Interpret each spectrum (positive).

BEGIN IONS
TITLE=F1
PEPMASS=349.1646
349.1675 100 C19H25O6+ precursor
331.1556 70
331.1176 44
313.1438 43 C19H21O4+
303.1602 41
303.1239 37
285.1488 63 C18H21O3+
285.1129 32 C17H17O4+
267.1381 29 C18H19O2+
257.1528 32 C17H21O2+
257.1174 34 C16H17O3+
243.1382 38 C16H19O2+
229.1230 30 C15H17O2+
215.1073 25 C14H15O2+
199.1120 26 C14H15O+
183.1172 27 C14H15+
171.1167 28 C13H15+
157.1012 31 C12H13+
END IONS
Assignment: Ion C19H25O6+, likely [M+H]+ of C19H24O6; structure open. Retention 5.2 min.

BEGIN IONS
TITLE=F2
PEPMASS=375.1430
375.1429 100 C20H23O7+ precursor
357.1752 8
357.1321 15
339.1605 5
329.1770 9
329.1389 13 C19H21O5+
311.1617 8
311.1276 8 C19H19O4+
283.1340 6
269.1171 7 C17H17O3+
255.1382 6 C17H19O2+
211.1122 5 C15H15O+
209.1326 5 C16H17+
173.0955 6 C12H13O+
171.1167 5 C13H15+
169.1013 5 C13H13+
145.1011 5 C11H13+
119.0855 6 C9H11+
END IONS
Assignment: Ion C20H23O7+, likely [M+H]+ of C20H22O7; structure open. A better scan would help confirm this. Retention 5.2 min.

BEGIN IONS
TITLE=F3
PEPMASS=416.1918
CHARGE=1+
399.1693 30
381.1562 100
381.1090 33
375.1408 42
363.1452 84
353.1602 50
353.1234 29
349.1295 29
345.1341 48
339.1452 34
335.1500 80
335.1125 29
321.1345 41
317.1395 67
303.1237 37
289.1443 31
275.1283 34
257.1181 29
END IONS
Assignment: Ion C19H30NO9+, likely [M+NH4]+ of C19H26O9; structure open. Retention 5.2 min.

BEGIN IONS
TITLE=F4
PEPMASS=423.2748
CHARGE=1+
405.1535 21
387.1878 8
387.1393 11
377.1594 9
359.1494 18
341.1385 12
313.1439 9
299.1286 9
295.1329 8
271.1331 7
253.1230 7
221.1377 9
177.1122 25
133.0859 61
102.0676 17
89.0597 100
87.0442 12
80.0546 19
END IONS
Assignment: By mass alone: 133.0859 C6H13O3+, 89.0597 C4H9O2+, 87.0442 C4H7O2+. Possible markers: 133.0859 (polyethylene glycol unit), 89.0597 (polyethylene glycol unit). Ranked ion formulas (unconfirmed): C24H39O6+ 0.10. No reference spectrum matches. Retention 5.3 min.

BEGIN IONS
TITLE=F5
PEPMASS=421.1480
421.1479 100 C21H25O9+ precursor
403.1843 15
403.1394 16 C21H23O8+
385.1678 14
375.1861 9
357.1706 17
357.1330 16 C20H21O6+
339.1599 13
339.1227 9 C20H19O5+
329.1393 10 C19H21O5+
315.1233 10 C18H19O5+
311.1646 9
311.1333 9
297.1484 11 C19H21O3+
283.1326 8 C18H19O3+
269.1162 9
255.1397 9
241.1225 10 C16H17O2+
END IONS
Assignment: Ion formula probably C21H25O9+. A better scan would help confirm this. Retention 5.3 min.

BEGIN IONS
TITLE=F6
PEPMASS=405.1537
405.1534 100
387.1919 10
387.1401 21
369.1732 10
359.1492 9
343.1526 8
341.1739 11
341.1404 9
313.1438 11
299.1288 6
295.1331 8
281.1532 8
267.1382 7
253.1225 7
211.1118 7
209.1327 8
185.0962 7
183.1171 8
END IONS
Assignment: Probably not a sample metabolite as such: calcium adduct ion, CaC15H29N2O8+. Retention 5.3 min.

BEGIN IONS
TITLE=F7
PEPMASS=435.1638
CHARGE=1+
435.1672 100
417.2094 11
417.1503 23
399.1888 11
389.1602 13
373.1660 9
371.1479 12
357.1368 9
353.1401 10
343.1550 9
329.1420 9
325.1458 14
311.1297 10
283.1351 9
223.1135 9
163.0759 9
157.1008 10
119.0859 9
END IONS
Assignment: The ion is C22H27O9+. A better scan would help confirm this. Retention 5.4 min.

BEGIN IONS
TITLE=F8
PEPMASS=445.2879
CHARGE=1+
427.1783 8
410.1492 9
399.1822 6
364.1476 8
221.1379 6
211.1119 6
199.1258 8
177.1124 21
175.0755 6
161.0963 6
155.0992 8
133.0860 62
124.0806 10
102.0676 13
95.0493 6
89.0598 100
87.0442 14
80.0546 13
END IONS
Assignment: By mass alone: 133.0860 C6H13O3+, 95.0493 C6H7O+, 89.0598 C4H9O2+, 87.0442 C4H7O2+. Possible markers: 133.0860 (polyethylene glycol unit), 89.0598 (polyethylene glycol unit). No confident formula. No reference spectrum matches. Retention 5.4 min.

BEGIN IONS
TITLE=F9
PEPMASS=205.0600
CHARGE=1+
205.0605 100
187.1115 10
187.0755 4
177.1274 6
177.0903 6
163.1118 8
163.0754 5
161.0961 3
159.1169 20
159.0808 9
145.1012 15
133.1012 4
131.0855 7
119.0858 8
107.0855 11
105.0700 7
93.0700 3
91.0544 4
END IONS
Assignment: The ion is C6H15NaO4P+. This ion alone may not settle the call. Retention 5.4 min.

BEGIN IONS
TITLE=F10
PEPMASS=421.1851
421.1906 100 C22H29O8+ precursor
403.1828 63
403.1369 45
385.1671 36
375.1420 30
357.1711 42
357.1330 29 C20H21O6+
343.1546 25 C20H23O5+
339.1605 34
329.1403 25
315.1584 25 C19H23O4+
311.1643 28 C20H23O3+
297.1477 26 C19H21O3+
255.1385 25 C17H19O2+
241.1227 32 C16H17O2+
227.1073 24 C15H15O2+
211.1115 26 C15H15O+
119.0860 24 C9H11+
END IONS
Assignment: Ion C22H29O8+, likely [M+H]+ of C22H28O8; structure open. A better scan would help confirm this. Retention 5.5 min.

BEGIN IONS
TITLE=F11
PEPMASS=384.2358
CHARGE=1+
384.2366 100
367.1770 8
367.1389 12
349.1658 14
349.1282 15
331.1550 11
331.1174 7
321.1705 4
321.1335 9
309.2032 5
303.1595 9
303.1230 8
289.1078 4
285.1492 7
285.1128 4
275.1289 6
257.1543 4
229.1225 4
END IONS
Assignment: The ion is C18H35NNaO6+. This ion alone may not settle the call. Retention 5.5 min.

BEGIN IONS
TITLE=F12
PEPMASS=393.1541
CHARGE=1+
377.1611 93
359.1496 79
349.1655 50 C19H25O6+
341.1386 39
331.1545 100 C19H23O5+
317.1385 41 C18H21O5+
313.1434 74 C19H21O4+
303.1595 47 C18H23O4+
299.1281 46 C18H19O4+
289.1438 40 C17H21O4+
285.1485 64 C18H21O3+
271.1331 56 C17H19O3+
257.1542 40 C17H21O2+
243.1382 40 C16H19O2+
229.1226 40 C15H17O2+
215.1067 51 C14H15O2+
173.0960 37 C12H13O+
157.1013 38 C12H13+
END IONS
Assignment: Ion formula probably C20H25O8+. Retention 5.5 min.

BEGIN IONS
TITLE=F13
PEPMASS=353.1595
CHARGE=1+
353.1593 85 C18H25O7+ precursor
335.1501 100
317.1388 74 C18H21O5+
307.1544 63 C17H23O5+
289.1436 98 C17H21O4+
275.1280 47 C16H19O4+
271.1333 67 C17H19O3+
261.1495 40 C16H21O3+
247.1331 40 C15H19O3+
243.1381 68 C16H19O2+
233.1169 37 C14H17O3+
229.1225 50 C15H17O2+
215.1074 46 C14H15O2+
201.1274 42 C14H17O+
187.1120 44 C13H15O+
171.1167 38 C13H15+
145.1012 37 C11H13+
119.0855 38 C9H11+
END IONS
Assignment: Ion C18H25O7+, likely [M+H]+ of C18H24O7; structure open. Retention 5.5 min.

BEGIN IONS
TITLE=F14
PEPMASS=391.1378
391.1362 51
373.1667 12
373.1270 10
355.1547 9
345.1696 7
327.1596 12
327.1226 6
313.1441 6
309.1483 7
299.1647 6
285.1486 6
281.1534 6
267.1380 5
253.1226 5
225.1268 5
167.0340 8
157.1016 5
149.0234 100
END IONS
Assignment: Ranked ion formulas (unconfirmed): C20H23O8+ 0.64. If right, neutral C20H22O8, [M+H]+. Assuming C20H23O8+: assigned ions: 327.1226 C19H19O5+, 313.1441 C19H21O4+, 285.1486 C18H21O3+, 267.1380 C18H19O2+, 253.1226 C17H17O2+, 225.1268 C16H17O+, 167.0340 C8H7O4+, 157.1016 C12H13+, 149.0234 C8H5O3+. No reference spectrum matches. Retention 5.6 min.

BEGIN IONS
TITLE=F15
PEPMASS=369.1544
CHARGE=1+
351.1451 36
333.1337 37 C18H21O6+
323.1480 22 C17H23O6+
305.1389 53 C17H21O5+
291.1231 21 C16H19O5+
287.1282 35 C17H19O4+
277.1442 21 C16H21O4+
273.1125 22 C16H17O4+
259.1331 30 C16H19O3+
245.1174 27 C15H17O3+
231.1015 22 C14H15O3+
217.1223 26 C14H17O2+
213.1276 20 C15H17O+
203.1067 30 C13H15O2+
199.1121 21 C14H15O+
171.1172 21 C13H15+
141.0851 74
113.0597 100 C6H9O2+
END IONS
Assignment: Ion C18H25O8+, likely [M+H]+ of C18H24O8; structure open. Retention 5.6 min.

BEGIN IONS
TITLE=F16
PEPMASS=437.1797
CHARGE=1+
419.1742 100
419.1294 42
401.1615 68
391.1791 43
373.1653 91 C21H25O6+
355.1537 71 C21H23O5+
327.1604 64
313.1438 63 C19H21O4+
281.1495 47
281.1218 46
267.1381 50 C18H19O2+
255.1377 45 C17H19O2+
241.1236 44
227.1078 41
211.1118 41 C15H15O+
157.1013 53 C12H13+
109.0650 43 C7H9O+
107.0854 46 C8H11+
END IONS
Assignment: Ion C22H29O9+, likely [M+H]+ of C22H28O9; structure open. Retention 5.6 min.

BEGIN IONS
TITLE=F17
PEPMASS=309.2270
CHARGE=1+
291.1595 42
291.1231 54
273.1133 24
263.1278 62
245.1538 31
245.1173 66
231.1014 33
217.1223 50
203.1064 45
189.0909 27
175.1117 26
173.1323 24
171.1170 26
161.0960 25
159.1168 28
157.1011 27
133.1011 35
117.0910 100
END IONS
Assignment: Ion C15H33O6+, likely [M+H]+ of C15H32O6; structure open. Much of the strong signal is not assigned to this ion. Retention 5.6 min.

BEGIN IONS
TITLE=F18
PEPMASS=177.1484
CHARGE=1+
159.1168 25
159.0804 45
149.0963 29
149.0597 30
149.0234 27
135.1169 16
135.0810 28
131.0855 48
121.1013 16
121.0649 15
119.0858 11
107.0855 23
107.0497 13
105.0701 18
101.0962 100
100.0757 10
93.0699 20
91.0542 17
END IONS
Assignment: Ion C9H21O3+, likely [M+H]+ of C9H20O3; structure open. Retention 5.6 min.

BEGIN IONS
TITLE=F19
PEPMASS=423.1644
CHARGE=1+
423.1654 100 C21H27O9+ precursor
405.1501 40
387.1872 18
387.1374 22
377.1589 19 C20H25O7+
359.1868 18
359.1488 32 C20H23O6+
341.1727 22
341.1406 21
313.1436 29 C19H21O4+
299.1284 21 C18H19O4+
271.1332 19 C17H19O3+
229.1223 18 C15H17O2+
227.1076 17 C15H15O2+
211.1122 21 C15H15O+
187.1116 20 C13H15O+
157.1011 18 C12H13+
145.1010 17 C11H13+
END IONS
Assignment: Ion C21H27O9+, likely [M+H]+ of C21H26O9; structure open. Class: Prenol lipids. Retention 5.7 min.

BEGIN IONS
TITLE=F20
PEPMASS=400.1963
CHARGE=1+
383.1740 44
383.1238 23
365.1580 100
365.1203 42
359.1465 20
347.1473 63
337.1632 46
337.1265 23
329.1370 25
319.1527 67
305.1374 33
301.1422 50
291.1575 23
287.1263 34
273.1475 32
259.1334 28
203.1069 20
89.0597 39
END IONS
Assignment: Ion C19H30NO8+, likely [M+NH4]+ of C19H26O8; structure open. Retention 5.7 min.

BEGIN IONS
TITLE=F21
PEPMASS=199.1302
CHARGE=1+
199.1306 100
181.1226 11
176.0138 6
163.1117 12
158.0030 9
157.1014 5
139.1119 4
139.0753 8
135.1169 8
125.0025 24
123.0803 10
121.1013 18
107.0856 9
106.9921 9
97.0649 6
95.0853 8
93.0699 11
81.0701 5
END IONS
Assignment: Ion formula probably C9H20NaO3+. This ion alone may not settle the call. Retention 5.7 min.

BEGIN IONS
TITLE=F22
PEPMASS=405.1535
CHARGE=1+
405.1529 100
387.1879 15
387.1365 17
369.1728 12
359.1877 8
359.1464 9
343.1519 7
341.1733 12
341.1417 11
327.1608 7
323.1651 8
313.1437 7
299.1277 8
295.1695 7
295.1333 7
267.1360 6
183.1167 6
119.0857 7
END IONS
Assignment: Likely metal adduct ion. Retention 5.7 min.

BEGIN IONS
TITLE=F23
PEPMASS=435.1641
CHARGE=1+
435.1638 100 C22H27O9+ precursor
417.1956 12
417.1468 23
399.1872 12
399.1431 9 C22H23O7+
371.1871 12
371.1464 11
353.1750 10
353.1386 8 C21H21O5+
325.1434 10 C20H21O4+
311.1282 10 C19H19O4+
297.1495 8 C19H21O3+
283.1332 11 C18H19O3+
241.1227 8 C16H17O2+
159.0806 9 C11H11O+
157.1012 8 C12H13+
123.0802 9 C8H11O+
119.0855 11 C9H11+
END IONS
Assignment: Ion formula probably C22H27O9+. A better scan would help confirm this. Retention 5.7 min.

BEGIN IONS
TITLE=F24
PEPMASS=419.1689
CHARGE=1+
419.1689 100 C22H27O8+ precursor
401.1998 9
401.1570 21
383.1862 7
383.1436 9
373.1627 11
355.1919 9
355.1538 18 C21H23O5+
327.1594 8 C20H23O4+
313.1441 7 C19H21O4+
309.1482 8 C20H21O3+
295.1332 7 C19H19O3+
267.1377 10 C18H19O2+
199.1118 8 C14H15O+
195.1166 7 C15H15+
157.1013 7 C12H13+
109.0650 7 C7H9O+
95.0855 7 C7H11+
END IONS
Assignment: Ion formula probably C22H27O8+. Retention 5.8 min.

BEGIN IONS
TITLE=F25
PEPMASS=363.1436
363.1420 100 C19H23O7+ precursor
345.1705 40
345.1329 31 C19H21O6+
327.1594 27
317.1754 17
317.1388 17 C18H21O5+
299.1646 30
299.1281 24 C18H19O4+
281.1535 16
271.1694 20
271.1330 22 C17H19O3+
257.1541 14 C17H21O2+
253.1228 15 C17H17O2+
243.1378 15 C16H19O2+
229.1215 14 C15H17O2+
215.1072 17 C14H15O2+
171.1169 17 C13H15+
157.1011 15 C12H13+
END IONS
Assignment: Ion C19H23O7+, likely [M+H]+ of C19H22O7; structure open. Retention 5.8 min.

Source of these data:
Source given for the study: environmental samples
Acquired on: Q Exactive
Extract: solid phase extraction (PPL), methanol
Method: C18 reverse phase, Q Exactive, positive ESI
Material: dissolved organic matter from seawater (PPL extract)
Data set: Lab ETNP 2017 and 2018
